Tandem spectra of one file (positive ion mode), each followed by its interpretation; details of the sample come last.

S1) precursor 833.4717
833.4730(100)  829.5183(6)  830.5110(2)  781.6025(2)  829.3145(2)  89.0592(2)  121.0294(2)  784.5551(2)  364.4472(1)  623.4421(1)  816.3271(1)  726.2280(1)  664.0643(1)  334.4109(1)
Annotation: Ion formula probably C36H74NaO19+. Another ion of the same compound would help confirm this. Observed at 197 s.

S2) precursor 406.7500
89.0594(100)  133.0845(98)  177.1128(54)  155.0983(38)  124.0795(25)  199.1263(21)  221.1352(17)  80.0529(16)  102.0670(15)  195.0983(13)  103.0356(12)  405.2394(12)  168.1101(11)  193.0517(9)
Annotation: Fragments with one fitting formula: 89.0594 C4H9O2+. Observed at 198 s.

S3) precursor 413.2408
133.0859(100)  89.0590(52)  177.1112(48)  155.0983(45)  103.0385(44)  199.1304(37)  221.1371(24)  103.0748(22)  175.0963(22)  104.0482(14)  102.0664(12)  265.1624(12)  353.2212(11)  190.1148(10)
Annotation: Probably not a sample metabolite as such: magnesium adduct ion, MgC15H39N3O6S+. Observed at 199 s.

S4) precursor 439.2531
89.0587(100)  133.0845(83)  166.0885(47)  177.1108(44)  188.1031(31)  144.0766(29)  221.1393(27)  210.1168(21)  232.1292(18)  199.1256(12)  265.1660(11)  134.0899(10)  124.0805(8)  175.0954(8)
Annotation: Fragments with one fitting formula: 89.0587 C4H9O2+. Observed at 199 s.

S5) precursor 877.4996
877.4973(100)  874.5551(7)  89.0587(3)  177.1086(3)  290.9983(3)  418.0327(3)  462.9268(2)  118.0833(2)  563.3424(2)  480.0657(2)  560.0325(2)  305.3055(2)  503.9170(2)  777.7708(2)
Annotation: Ion formula probably C38H78NaO20+. Another ion of the same compound would help confirm this. Observed at 200 s.

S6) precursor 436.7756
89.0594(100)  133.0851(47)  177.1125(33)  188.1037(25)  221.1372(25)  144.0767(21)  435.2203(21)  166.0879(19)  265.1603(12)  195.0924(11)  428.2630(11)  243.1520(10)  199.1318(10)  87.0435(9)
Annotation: Fragments with one fitting formula: 89.0594 C4H9O2+, 87.0435 C4H7O2+. Observed at 200 s.

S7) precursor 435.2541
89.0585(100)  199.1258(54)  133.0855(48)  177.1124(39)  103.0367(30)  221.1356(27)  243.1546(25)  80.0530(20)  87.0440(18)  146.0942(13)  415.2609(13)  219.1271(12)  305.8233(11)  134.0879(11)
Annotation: Fragments with one fitting formula: 89.0585 C4H9O2+, 87.0440 C4H7O2+. Observed at 201 s.

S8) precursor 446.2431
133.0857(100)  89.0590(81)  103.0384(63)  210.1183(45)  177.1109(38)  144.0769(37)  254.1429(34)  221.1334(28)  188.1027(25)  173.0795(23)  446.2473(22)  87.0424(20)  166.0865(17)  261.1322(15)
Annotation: Fragments with one fitting formula: 103.0384 C4H7O3+, 89.0590 C4H9O2+. Observed at 201 s.

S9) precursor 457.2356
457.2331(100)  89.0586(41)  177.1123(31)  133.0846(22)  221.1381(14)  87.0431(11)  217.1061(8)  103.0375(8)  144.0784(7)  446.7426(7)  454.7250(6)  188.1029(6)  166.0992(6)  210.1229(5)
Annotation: Fragments with one fitting formula: 89.0586 C4H9O2+, 87.0431 C4H7O2+. Observed at 201 s.

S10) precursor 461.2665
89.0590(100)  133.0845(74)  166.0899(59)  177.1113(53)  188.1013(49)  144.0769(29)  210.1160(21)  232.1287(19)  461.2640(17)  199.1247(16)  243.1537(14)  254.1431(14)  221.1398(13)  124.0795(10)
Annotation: Fragments with one fitting formula: 89.0590 C4H9O2+. Observed at 202 s.

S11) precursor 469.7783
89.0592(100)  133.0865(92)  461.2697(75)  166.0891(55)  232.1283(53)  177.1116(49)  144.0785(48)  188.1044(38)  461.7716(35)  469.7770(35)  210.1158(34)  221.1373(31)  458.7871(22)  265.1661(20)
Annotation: Fragments with one fitting formula: 133.0865 C6H13O3+, 89.0592 C4H9O2+. Observed at 202 s.

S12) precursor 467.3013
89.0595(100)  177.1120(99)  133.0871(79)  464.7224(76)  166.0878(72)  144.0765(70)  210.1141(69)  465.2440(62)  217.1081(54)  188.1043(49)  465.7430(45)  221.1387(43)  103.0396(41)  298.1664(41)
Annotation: Ion formula probably C26H43O7+. A better scan would help confirm this. Some main peaks are unassigned, so the spectrum may be mixed. Observed at 203 s.

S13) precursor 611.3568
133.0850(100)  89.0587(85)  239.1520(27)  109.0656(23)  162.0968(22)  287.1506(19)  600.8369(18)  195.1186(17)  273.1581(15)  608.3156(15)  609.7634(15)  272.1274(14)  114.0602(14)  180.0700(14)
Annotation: Ion formula probably C34H52NaO8+. A better scan would help confirm this. Observed at 204 s.

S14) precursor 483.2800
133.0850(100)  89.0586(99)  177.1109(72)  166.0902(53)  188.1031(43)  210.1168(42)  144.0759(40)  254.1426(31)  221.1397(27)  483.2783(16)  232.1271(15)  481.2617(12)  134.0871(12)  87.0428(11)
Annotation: Ion formula probably C22H43O11+. Another ion of the same compound would help confirm this. Observed at 205 s.
Assigned peaks: 87.0428 C4H7O2+; 89.0586 C4H9O2+; 133.0850 C6H13O3+; 177.1109 C8H17O4+; 483.2783 precursor

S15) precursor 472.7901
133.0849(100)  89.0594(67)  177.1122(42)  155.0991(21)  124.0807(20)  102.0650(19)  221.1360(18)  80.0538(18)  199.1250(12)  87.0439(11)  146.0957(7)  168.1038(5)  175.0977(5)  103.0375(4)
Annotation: Fragments with one fitting formula: 146.0957 C10H12N+, 102.0650 C3H8N3O+, 89.0594 C4H9O2+, 87.0439 C4H7O2+. Observed at 205 s.

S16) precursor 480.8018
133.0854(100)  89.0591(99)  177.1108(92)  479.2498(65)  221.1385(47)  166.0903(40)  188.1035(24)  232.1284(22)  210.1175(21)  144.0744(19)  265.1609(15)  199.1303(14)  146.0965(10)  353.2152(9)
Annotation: Fragments with one fitting formula: 146.0965 C10H12N+, 89.0591 C4H9O2+. Observed at 205 s.

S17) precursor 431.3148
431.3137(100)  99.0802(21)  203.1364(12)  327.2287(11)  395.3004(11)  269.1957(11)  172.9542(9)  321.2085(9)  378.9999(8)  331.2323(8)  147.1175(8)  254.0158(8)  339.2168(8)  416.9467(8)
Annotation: Ion formula probably C27H43O4+. Observed at 205 s.

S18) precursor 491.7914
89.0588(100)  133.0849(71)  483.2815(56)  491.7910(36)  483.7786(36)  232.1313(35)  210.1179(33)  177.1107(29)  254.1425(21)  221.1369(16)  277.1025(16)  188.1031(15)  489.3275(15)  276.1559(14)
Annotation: Fragments with one fitting formula: 89.0588 C4H9O2+. Observed at 206 s.

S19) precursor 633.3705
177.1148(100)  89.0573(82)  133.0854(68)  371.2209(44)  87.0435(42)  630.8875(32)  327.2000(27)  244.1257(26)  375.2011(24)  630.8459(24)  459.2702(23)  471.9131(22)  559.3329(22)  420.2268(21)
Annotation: Ion formula probably C28H57O15+. A better scan would help confirm this. Some main peaks are unassigned, so the spectrum may be mixed. Observed at 206 s.

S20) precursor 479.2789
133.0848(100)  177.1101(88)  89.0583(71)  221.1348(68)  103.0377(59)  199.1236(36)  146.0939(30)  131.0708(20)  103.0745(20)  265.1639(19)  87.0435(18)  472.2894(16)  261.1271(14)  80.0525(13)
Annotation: Fragments with one fitting formula: 131.0708 C6H11O3+, 87.0435 C4H7O2+. Observed at 206 s.

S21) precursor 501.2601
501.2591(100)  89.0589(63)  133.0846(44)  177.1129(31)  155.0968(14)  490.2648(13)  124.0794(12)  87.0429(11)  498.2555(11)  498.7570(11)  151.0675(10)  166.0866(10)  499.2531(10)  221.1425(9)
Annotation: Fragments with one fitting formula: 89.0589 C4H9O2+, 87.0429 C4H7O2+. Observed at 207 s.

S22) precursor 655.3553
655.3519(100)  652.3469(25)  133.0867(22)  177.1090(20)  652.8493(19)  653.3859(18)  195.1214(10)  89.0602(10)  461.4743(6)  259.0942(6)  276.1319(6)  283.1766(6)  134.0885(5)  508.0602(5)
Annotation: Fragments with one fitting formula: 133.0867 C6H13O3+, 89.0602 C4H9O2+. Observed at 207 s.

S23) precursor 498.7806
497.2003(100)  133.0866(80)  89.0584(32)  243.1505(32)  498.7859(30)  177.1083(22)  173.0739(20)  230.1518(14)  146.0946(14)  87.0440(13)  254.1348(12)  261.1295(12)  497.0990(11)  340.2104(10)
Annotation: Fragments with one fitting formula: 133.0866 C6H13O3+, 87.0440 C4H7O2+. Observed at 207 s.

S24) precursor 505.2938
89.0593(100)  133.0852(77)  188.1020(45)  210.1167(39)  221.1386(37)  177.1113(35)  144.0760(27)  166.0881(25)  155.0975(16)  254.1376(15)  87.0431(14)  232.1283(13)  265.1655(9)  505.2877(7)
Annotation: Fragments with one fitting formula: 144.0760 C5H10N3O2+, 89.0593 C4H9O2+, 87.0431 C4H7O2+. Observed at 207 s.

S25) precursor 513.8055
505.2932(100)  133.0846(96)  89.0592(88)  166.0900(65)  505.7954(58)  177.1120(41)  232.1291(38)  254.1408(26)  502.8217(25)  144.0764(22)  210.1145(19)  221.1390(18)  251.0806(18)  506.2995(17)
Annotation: Fragments with one fitting formula: 89.0592 C4H9O2+. Observed at 207 s.

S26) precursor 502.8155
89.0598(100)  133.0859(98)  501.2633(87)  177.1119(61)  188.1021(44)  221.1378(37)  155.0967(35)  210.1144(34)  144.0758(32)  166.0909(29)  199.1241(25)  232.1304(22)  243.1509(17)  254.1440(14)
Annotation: Fragments with one fitting formula: 144.0758 C5H10N3O2+, 133.0859 C6H13O3+, 89.0598 C4H9O2+. Observed at 208 s.

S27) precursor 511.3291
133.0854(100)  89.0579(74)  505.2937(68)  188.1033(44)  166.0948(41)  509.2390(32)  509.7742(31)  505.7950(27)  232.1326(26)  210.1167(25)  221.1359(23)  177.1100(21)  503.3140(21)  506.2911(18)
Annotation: Ion formula probably C28H47O8+. A better scan would help confirm this. Some main peaks are unassigned, so the spectrum may be mixed. Observed at 208 s.

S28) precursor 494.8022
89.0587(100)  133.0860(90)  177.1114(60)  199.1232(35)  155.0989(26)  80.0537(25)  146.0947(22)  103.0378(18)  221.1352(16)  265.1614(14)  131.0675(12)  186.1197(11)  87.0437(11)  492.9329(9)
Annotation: Fragments with one fitting formula: 133.0860 C6H13O3+, 103.0378 C4H7O3+, 89.0587 C4H9O2+, 87.0437 C4H7O2+. Observed at 209 s.

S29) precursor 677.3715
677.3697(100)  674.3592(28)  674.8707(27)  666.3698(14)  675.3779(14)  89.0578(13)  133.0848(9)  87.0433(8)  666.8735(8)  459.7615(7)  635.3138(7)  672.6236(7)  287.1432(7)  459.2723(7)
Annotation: Ion formula probably C31H58NaO14+. Another ion of the same compound would help confirm this. Observed at 209 s.

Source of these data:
Organism: Homo sapiens
Acquired on: maXis
Preparation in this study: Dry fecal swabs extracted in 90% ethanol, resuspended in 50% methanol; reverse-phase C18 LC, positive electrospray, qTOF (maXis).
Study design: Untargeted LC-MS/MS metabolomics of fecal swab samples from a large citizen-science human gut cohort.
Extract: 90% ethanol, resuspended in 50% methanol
Clinical group: healthy
Material: feces
Project: AmericanGut3K dataset
Keywords: Fecal
Accession: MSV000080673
